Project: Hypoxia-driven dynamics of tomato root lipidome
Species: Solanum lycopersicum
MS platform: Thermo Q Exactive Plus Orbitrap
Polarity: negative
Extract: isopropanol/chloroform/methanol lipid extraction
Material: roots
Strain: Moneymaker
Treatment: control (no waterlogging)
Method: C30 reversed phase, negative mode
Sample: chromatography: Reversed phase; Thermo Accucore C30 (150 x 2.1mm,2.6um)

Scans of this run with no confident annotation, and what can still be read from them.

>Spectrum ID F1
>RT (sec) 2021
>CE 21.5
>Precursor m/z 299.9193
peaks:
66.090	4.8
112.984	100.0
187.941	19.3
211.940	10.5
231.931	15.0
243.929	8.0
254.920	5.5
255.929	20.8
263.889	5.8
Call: Reads as inorganic or metal-containing ion. Estimated probability 0.80.

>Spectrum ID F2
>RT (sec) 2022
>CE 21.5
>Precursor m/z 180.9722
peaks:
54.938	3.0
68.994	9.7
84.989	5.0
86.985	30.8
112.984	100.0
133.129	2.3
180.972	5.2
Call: Reads as inorganic or metal-containing ion. Estimated probability 0.80.

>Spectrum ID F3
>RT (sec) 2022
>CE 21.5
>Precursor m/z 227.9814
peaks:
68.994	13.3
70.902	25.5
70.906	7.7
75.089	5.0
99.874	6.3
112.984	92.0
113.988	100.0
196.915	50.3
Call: Reads as inorganic or metal-containing ion. Estimated probability 0.80.

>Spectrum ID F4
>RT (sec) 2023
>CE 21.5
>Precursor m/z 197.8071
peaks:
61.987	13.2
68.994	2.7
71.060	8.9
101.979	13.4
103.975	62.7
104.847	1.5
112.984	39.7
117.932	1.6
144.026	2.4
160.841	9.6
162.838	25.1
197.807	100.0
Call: Reads as inorganic or metal-containing ion. Estimated probability 0.80. The spectrum may be mixed.

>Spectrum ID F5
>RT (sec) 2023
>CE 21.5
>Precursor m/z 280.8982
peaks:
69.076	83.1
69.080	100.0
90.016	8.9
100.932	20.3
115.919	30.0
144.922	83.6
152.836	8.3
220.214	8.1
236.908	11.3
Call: Reads as inorganic or metal-containing ion. This scan alone may not settle the call. Estimated probability 0.78.

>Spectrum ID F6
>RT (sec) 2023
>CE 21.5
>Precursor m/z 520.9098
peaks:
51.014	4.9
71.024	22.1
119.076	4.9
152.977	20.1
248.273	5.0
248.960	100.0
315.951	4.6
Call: Reads as inorganic or metal-containing ion. This scan alone may not settle the call. Estimated probability 0.78.

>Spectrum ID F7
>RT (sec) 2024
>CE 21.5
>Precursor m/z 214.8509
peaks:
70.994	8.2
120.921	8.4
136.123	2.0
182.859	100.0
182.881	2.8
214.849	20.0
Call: Reads as inorganic or metal-containing ion. This scan alone may not settle the call. Estimated probability 0.78. The spectrum may be mixed.

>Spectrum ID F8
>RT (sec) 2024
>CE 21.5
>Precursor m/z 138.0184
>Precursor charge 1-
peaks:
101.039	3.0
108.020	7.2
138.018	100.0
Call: Reads as inorganic or metal-containing ion. This scan alone may not settle the call. Estimated probability 0.78.
